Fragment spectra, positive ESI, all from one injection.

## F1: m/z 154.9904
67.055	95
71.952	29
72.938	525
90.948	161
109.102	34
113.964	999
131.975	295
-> Reads as inorganic or metal-containing ion. It comes off at 3.3 min.

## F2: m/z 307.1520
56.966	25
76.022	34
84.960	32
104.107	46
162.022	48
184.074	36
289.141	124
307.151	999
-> Composition C15H24NaO5+; not identified further. A better scan would help confirm this. It comes off at 3.2 min.

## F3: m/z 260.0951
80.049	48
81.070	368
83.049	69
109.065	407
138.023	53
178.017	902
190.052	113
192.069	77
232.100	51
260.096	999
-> Formula candidates: C11H18NO4S+ (score 0.49, explains 71%). By mass alone: 109.065 C7H9O+, 83.049 C5H7O+, 81.070 C6H9+. It comes off at 3.2 min.

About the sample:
Species: Mus musculus
Acquired on: Q Exactive
Preparation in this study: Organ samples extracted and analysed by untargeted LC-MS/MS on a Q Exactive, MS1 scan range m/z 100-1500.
Sex: female
Study: ABX 3D Mouse Plates 22-28
Repository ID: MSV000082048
